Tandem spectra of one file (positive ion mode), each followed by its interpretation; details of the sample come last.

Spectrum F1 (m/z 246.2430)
strong (>30%): 246.2432 [C14H32NO2+ (precursor)]
medium (5-30%): 88.0753 102.0904 106.0871 202.2157 [C12H28NO+ loss of C2H4O] 228.2315 [C14H30NO+ loss of H2O]
weak (<5%): 114.9545 229.2348 244.2144
What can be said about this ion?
The ion is C14H32NO2+. A better scan would help confirm this. Estimated probability 0.98. Observed at 5.1 min.

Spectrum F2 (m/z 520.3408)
strong (>30%): 184.0734 [C5H15NO4P+]
medium (5-30%): 185.0752
weak (<5%): 86.0978 136.9181 186.0759 373.2265
Annotation?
Likely the lipid LPC 18:2 (C26H50NO7P, [M+H]+). Estimated probability 0.83. Observed at 6.7 min.

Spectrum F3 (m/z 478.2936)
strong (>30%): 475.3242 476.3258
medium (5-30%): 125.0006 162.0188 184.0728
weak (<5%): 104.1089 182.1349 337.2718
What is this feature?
The ion is C23H45NO7P+. Much of the strong signal is not assigned to this ion. Observed at 6.7 min.

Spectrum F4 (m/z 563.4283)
strong (>30%): 339.2504 [C18H36NaO4+] 563.4274 [C32H60NaO6+ (precursor)]
medium (5-30%): 247.1657 282.2805 283.1895 [C16H27O4+] 310.3096 340.2561 561.4106
weak (<5%): 281.2933 283.2816 299.3059 341.2508 561.3470
Which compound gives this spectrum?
Likely formula C32H60O6 ([M+Na]+, ion C32H60NaO6+). A better scan would help confirm this. Estimated probability 0.72. Observed at 9.2 min.

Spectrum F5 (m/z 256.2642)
strong (>30%): 256.2637 [C16H34NO+ (precursor)]
medium (5-30%): 88.0763 [C4H10NO+] 102.0914 [C5H12NO+] 116.1078 [C6H14NO+]
weak (<5%): 74.0606 [C3H8NO+] 79.0540 [C6H7+] 114.0902 121.1006 [C9H13+] 130.1219 [C7H16NO+] 144.1378 [C8H18NO+]
Best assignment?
[M+H]+ of C16H33NO; probably Palmitamide, CCCCCCCCCCCCCCCC(N)=O or a near isomer. Likely class: Fatty Acyls. Estimated probability 0.74. Observed at 8.3 min.
Candidates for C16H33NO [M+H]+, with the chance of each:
Palmitamide, CCCCCCCCCCCCCCCC(N)=O: 0.74
none of these: 0.26

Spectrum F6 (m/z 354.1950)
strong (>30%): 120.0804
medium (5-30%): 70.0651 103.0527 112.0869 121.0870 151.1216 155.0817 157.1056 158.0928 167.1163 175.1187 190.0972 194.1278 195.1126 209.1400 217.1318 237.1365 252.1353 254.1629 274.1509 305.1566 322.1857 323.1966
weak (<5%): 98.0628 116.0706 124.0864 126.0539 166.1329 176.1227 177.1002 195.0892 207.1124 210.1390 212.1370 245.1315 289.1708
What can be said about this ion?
By mass alone: 158.0928 C6H12N3O2+, 155.0817 C7H11N2O2+, 120.0804 C8H10N+, 112.0869 C5H10N3+, 70.0651 C4H8N+. Often a marker: 120.0804 (phenylalanine immonium); isomers are possible. Observed at 3.7 min.

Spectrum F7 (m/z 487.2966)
strong (>30%): 319.1097 [C17H20O4P+] 375.1729 [C21H28O4P+]
medium (5-30%): 263.0467 [C13H12O4P+] 320.1121 376.1761 431.2358 [C25H36O4P+ loss of C4H8]
weak (<5%): 135.1160 153.1283 163.1507 233.1193 264.0481 321.1154 371.2512 377.1785 393.1795 432.2428 485.3451 487.2947 [C29H44O4P+ (precursor)]
What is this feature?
[M+H]+ of C29H43O4P; best candidate, uncertain: CC(C)(C)c1cc2c(c(C(C)(C)C)c1)OP(=O)(O)Oc1c(cc(C(C)(C)C)cc1C(C)(C)C)C2. Likely class: Organic phosphoric acids and derivatives. Estimated probability 0.58. Observed at 8.4 min.
Candidates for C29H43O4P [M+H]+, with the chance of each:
CC(C)(C)c1cc2c(c(C(C)(C)C)c1)OP(=O)(O)Oc1c(cc(C(C)(C)C)cc1C(C)(C)C)C2: 0.58
none of these: 0.42

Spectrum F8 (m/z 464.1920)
strong (>30%): 203.0706 [C12H11O3+] 288.1604 [C17H22NO3+]
medium (5-30%): 137.0588 [C8H9O2+] 165.0938 204.0742 255.0609 289.1605
weak (<5%): 86.0941 112.0740 143.0478 151.0761 [C9H11O2+] 151.1041 160.0505 171.0437 175.0779 193.0876 253.1910 254.1982 267.0572 285.0670 290.1590
Which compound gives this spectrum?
Likely formula C23H29NO9 ([M+H]+, ion C23H30NO9+). Likely class: Organooxygen compounds. A better scan would help confirm this. Estimated probability 0.88. Observed at 4.7 min.
Candidates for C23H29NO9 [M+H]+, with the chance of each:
COc1cc(C=CC=CC(=O)N2CCCCC2)ccc1OC1OC(C(=O)O)C(O)C(O)C1O (in silico): 0.18
none of these: 0.82

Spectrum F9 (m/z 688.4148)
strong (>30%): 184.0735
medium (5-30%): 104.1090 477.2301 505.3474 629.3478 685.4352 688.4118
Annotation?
The ion is C33H64NNaO10P+. Likely class: Glycerophospholipids. A better scan would help confirm this. Estimated probability 0.97. Observed at 7.6 min.

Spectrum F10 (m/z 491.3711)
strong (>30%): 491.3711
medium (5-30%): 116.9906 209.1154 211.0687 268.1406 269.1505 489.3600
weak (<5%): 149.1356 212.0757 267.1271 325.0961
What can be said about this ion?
Ion formula probably C30H51O5+. A better scan would help confirm this. Observed at 9.0 min.

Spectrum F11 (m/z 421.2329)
strong (>30%): 146.9809 [C2H5NaO4P+] 221.0556 [C6H15NaO5P+] 321.1436 [C12H27NaO6P+] 419.1810 421.2329 [C18H39NaO7P+ (precursor)]
medium (5-30%): 203.0451 [C6H13NaO4P+] 322.1469 341.2661 [C18H38NaO4+ loss of HPO3]
weak (<5%): 141.0854 164.9900 285.1097 [C10H22O7P+]
Best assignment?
[M+Na]+ of C18H39O7P, probably Tri(butoxyethyl)phosphate, CCCCOCCOP(=O)(OCCOCCCC)OCCOCCCC. Likely class: Organic phosphoric acids and derivatives. A better scan would help confirm this. Estimated probability 0.82. Observed at 7.3 min.
Candidates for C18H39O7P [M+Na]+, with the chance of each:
Tri(butoxyethyl)phosphate, CCCCOCCOP(=O)(OCCOCCCC)OCCOCCCC: 0.82
none of these: 0.18

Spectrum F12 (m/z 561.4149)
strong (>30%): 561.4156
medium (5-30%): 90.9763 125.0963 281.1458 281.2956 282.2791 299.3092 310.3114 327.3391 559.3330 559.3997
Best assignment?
Ion formula probably C34H57O6+. A better scan would help confirm this. Observed at 8.8 min.

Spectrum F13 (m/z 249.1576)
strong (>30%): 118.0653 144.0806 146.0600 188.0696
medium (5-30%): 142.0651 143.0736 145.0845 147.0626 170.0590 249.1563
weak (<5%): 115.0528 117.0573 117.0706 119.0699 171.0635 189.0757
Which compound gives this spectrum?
Ion formula probably C12H22N2NaO2+. This ion alone may not settle the call. Much of the strong signal is not assigned to this ion. Observed at 1.6 min.

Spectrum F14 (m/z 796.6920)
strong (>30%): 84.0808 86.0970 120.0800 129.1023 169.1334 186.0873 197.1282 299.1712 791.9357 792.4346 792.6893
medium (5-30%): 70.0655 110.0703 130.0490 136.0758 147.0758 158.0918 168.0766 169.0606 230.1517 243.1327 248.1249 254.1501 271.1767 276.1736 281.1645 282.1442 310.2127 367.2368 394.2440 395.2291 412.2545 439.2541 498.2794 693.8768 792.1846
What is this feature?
By mass alone: 169.1334 C9H17N2O+, 169.0606 C7H9N2O3+, 168.0766 C7H10N3O2+, 136.0758 C8H10NO+, 129.1023 C6H13N2O+, 86.0970 C5H12N+, 84.0808 C5H10N+, 70.0655 C4H8N+. Often a marker: 136.0758 (tyrosine immonium), 86.0970 (leucine or isoleucine immonium), 84.0808 (lysine or pipecolate immonium); isomers are possible. Observed at 5.6 min.

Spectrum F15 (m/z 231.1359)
strong (>30%): 105.0697
medium (5-30%): 106.0735 127.0728 139.0748 231.1360 [C11H15N6+ (precursor)]
weak (<5%): 79.0538 [C6H7+]
Which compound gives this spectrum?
[M+H]+ of C11H14N6; best candidate, uncertain: 2-N-[(2-methylphenyl)methyl]-1,3,5-triazine-2,4,6-triamine, Cc1ccccc1CNc1nc(N)nc(N)n1. Likely class: Benzene and substituted derivatives. Estimated probability 0.51. Observed at 3.5 min.
Candidates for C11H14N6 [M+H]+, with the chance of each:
2-N-[(2-methylphenyl)methyl]-1,3,5-triazine-2,4,6-triamine, Cc1ccccc1CNc1nc(N)nc(N)n1: 0.51
2-N-[(4-methylphenyl)methyl]-1,3,5-triazine-2,4,6-triamine, Cc1ccc(CNc2nc(N)nc(N)n2)cc1: 0.04
none of these: 0.45

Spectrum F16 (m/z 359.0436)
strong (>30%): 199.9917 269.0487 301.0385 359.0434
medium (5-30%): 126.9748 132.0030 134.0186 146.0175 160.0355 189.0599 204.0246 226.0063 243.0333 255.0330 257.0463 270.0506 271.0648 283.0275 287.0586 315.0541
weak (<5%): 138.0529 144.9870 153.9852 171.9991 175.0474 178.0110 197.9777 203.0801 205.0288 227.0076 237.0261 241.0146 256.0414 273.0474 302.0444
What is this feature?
Formula candidates: C9H12N4NaO10+ (85% of fragment height). Observed at 0.3 min.

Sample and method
Sample origin: Homo sapiens
Instrument: maXis
Preparation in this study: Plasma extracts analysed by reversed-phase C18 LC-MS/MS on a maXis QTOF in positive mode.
Material: blood plasma
Method: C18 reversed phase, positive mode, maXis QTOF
Project: ONR - Human-Plasma - QTOF
Tags: human, plasma
MassIVE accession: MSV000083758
